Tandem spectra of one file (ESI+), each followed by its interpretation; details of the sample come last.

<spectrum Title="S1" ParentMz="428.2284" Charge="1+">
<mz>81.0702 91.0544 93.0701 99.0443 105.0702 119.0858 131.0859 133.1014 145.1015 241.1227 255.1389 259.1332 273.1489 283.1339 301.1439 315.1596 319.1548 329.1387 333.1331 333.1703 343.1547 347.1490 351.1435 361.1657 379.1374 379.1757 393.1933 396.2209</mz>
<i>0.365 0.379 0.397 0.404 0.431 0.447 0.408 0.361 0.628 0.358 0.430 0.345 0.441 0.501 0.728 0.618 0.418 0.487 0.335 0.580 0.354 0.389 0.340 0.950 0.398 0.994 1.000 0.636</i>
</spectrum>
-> Ion C21H34NO8+, likely [M+NH4]+ of C21H30O8; structure open. It comes off at 8.2 min.

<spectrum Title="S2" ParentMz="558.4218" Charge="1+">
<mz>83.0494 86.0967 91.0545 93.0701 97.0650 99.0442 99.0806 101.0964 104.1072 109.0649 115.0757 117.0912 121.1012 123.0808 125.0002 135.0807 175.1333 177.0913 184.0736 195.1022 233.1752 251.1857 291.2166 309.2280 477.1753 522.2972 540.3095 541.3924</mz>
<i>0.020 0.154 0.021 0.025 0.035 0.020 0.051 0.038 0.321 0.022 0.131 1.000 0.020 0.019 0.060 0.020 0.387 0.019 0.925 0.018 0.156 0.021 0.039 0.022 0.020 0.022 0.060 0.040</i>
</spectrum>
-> Fragments with one fitting formula: 117.0912 C6H13O2+, 115.0757 C6H11O2+, 104.1072 C5H14NO+, 99.0806 C6H11O+, 86.0967 C5H12N+. It comes off at 8.3 min.

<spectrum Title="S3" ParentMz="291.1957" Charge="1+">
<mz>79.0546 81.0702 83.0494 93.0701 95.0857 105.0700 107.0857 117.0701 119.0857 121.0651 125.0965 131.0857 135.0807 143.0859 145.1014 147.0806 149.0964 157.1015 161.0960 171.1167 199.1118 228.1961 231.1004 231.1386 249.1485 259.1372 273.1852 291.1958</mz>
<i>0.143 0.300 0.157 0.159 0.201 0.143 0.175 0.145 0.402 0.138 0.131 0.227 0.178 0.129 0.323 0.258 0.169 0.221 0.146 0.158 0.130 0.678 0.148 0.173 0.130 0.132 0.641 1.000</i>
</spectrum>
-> Precursor loses H2O to 273.1852, C3H6 to 249.1485. Assigned ions: 273.1852 C18H25O2+, 119.0857 C9H11+. Composition C18H27O3+; not identified further. It comes off at 8.4 min.

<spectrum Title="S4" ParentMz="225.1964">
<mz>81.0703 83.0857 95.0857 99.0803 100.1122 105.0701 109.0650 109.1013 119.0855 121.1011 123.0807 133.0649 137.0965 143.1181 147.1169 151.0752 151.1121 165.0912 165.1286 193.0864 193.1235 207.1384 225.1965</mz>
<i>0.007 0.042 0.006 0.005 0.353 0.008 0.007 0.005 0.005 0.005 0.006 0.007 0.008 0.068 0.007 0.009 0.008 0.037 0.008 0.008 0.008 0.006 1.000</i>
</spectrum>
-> [M+H]+ of C13H24N2O, probably Dicyclohexylurea, O=C(NC1CCCCC1)NC1CCCCC1. It comes off at 8.4 min.
Candidates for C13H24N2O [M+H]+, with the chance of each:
0.71 Dicyclohexylurea, O=C(NC1CCCCC1)NC1CCCCC1
0.29 other

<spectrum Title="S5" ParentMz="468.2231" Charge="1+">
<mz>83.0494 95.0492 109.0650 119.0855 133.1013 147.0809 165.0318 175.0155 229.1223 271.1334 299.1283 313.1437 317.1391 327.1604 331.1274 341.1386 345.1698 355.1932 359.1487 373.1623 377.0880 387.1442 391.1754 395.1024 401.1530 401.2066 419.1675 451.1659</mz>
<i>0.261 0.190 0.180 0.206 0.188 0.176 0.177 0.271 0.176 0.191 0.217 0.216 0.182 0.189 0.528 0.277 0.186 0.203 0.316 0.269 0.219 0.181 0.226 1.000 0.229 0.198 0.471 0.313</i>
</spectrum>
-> Composition C23H34NO9+; not identified further. It comes off at 8.4 min.

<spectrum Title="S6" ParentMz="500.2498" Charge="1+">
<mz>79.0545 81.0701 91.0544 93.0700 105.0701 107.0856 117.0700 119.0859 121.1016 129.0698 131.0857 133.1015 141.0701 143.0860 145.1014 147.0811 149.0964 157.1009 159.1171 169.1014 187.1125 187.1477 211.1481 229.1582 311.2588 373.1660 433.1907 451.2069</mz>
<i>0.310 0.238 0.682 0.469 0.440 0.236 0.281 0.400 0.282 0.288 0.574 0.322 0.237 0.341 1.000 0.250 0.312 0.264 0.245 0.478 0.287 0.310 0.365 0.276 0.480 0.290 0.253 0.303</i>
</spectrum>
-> Ion C24H38NO10+, likely [M+NH4]+ of C24H34O10; structure open. It comes off at 8.5 min.

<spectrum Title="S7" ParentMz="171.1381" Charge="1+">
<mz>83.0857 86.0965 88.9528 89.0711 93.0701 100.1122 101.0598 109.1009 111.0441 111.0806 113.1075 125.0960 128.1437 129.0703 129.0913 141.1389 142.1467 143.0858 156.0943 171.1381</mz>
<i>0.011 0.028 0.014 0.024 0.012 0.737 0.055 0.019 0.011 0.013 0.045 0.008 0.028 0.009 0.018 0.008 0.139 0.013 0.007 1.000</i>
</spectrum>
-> Ion C10H19O2+, likely [M+H]+ of C10H18O2; structure open. It comes off at 8.5 min.

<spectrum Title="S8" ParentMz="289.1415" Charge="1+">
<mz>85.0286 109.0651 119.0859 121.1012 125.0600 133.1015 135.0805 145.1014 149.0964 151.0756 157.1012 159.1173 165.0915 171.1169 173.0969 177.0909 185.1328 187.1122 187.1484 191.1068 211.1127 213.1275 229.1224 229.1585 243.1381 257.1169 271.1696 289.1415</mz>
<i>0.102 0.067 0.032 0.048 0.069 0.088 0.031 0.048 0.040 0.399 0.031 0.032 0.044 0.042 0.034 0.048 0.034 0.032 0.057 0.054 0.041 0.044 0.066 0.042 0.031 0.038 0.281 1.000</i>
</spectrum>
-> Ion C15H22NaO4+, likely [M+Na]+ of C15H22O4; structure open. It comes off at 8.6 min.

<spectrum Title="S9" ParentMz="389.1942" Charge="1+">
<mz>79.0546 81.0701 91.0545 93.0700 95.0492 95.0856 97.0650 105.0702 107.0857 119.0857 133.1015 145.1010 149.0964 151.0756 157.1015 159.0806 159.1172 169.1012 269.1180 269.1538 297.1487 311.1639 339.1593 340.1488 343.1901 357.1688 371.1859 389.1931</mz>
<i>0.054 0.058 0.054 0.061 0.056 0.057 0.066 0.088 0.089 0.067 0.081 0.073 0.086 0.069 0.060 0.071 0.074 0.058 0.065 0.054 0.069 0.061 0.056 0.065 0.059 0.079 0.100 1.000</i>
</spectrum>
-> Precursor loses CH4O to 357.1688. Composition C20H30NaO6+; not identified further. Another ion of the same compound would help confirm this. It comes off at 8.6 min.

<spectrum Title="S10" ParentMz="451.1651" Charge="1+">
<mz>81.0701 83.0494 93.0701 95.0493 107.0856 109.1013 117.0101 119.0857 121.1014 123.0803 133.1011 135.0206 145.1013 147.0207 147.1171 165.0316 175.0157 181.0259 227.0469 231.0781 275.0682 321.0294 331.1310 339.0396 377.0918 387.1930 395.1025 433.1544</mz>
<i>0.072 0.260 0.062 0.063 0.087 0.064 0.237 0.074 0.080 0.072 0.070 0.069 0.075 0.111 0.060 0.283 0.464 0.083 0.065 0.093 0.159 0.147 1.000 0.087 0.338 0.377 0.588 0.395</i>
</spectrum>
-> Precursor loses H2O to 433.1544, C4H8 to 395.1025. Fragments with one fitting formula: 145.1013 C11H13+, 133.1011 C10H13+, 123.0803 C8H11O+, 121.1014 C9H13+, 119.0857 C9H11+, 107.0856 C8H11+, 83.0494 C5H7O+, 81.0701 C6H9+. Ranked ion formulas (unconfirmed): C19H33O8P2+ (100% of fragment height); C24H29NaO5P+ (100% of fragment height). If right, neutral C19H32O8P2, [M+H]+. It comes off at 8.8 min.

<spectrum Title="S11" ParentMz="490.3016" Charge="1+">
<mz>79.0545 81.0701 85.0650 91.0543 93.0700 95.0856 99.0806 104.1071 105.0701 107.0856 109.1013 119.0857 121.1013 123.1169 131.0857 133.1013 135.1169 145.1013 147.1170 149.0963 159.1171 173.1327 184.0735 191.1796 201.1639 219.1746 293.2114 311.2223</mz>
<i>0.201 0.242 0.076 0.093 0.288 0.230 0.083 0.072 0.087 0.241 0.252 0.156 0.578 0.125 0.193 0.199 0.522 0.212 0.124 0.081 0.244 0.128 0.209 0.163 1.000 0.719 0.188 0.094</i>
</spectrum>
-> Best ion formula, uncertain: C24H44NO9+. This scan alone may not settle the call. It comes off at 8.9 min.

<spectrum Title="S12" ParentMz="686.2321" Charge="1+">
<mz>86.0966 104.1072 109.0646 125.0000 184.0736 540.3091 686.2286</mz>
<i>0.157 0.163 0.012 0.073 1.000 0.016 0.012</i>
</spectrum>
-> Fragments with one fitting formula: 104.1072 C5H14NO+, 86.0966 C5H12N+. It comes off at 8.9 min.

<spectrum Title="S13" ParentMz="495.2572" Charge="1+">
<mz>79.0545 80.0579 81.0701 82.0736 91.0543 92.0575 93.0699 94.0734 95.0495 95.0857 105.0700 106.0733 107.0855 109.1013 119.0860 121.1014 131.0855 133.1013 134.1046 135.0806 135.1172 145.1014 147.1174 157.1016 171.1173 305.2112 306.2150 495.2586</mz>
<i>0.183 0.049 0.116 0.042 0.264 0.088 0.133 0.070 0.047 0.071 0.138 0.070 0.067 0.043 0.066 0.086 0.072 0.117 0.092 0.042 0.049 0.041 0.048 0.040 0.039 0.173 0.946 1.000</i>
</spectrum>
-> Best ion formula, uncertain: C24H40NaO9+. Another ion of the same compound would help confirm this. It comes off at 8.9 min.

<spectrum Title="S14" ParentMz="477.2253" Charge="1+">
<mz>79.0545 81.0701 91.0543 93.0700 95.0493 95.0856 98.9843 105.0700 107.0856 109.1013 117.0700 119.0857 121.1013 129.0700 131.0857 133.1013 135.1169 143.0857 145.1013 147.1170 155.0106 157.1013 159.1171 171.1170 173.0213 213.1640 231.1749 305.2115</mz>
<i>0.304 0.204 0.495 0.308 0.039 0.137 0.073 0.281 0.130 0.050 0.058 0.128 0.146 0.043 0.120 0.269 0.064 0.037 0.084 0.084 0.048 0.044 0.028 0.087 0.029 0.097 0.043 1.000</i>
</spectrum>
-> Assigned ions: 305.2115 C19H29O3+, 91.0543 C7H7+. Likely the lipid LPG 16:4 (C22H37O9P, [M+H]+). It comes off at 8.9 min.

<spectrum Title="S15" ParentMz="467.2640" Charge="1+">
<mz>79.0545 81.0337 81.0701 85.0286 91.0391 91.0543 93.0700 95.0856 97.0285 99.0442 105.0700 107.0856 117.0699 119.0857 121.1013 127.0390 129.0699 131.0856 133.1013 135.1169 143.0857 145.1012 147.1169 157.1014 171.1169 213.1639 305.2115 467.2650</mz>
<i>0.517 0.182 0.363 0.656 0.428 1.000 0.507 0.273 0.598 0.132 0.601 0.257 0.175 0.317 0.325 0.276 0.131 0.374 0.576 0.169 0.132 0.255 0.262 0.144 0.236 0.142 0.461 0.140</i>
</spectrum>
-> Precursor loses C6H10O5 to 305.2115. Likely the lipid MGMG 16:4 (C25H40O9, [M+H-H2O]+). It comes off at 9.0 min.

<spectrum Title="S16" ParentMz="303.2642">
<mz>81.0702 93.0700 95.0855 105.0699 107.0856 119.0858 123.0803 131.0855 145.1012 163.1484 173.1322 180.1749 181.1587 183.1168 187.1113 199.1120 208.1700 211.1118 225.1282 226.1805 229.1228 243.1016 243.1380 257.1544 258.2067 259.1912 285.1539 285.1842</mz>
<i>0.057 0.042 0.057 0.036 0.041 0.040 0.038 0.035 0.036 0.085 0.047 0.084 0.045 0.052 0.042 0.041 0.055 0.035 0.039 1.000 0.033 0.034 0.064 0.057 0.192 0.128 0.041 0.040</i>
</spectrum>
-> Precursor loses C2H7N to 258.2067. Best ion formula, uncertain: C16H35N2O3+. It comes off at 9.0 min.

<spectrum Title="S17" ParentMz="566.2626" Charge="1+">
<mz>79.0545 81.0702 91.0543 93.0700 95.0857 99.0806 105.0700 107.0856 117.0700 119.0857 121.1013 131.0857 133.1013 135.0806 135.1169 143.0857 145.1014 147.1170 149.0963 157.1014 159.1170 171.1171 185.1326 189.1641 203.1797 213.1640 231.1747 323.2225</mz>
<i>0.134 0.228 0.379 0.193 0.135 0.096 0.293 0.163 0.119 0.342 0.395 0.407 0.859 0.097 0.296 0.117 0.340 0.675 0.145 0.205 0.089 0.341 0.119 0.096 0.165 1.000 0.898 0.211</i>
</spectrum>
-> Tentatively the lipid SQMG 16:4 (C25H40O11S, [M+NH4]+). It comes off at 9.0 min.

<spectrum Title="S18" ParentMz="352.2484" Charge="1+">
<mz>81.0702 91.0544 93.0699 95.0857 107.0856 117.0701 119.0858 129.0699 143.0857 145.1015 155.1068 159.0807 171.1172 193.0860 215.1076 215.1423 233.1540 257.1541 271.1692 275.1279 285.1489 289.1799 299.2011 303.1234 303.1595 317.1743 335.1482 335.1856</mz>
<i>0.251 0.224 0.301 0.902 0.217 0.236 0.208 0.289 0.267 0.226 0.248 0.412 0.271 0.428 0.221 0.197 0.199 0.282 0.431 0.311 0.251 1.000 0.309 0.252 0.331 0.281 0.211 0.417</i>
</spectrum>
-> Ion C20H34NO4+, likely [M+NH4]+ of C20H30O4; structure open. It comes off at 9.0 min.

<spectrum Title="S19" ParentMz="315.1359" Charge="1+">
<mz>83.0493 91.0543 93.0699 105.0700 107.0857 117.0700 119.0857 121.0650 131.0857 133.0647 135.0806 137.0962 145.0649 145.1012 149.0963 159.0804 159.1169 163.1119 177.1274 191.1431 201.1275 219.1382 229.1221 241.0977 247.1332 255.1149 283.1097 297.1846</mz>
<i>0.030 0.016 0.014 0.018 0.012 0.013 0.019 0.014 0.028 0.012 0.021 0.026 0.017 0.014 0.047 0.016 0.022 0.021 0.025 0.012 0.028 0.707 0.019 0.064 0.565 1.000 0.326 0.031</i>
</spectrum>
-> Precursor loses CH4O to 283.1097, C2H4O2 to 255.1149. Ranked ion formulas (unconfirmed): C15H24O5P+ (93% of fragment height). If right, neutral C15H23O5P, [M+H]+. It comes off at 9.0 min.

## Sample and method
Source given for the study: Ocean Environmental Samples
Acquired on: Q Exactive
Method: Q Exactive
Project: 220420 EcoHABMBARI0421 EnvMetabOrbi
Repository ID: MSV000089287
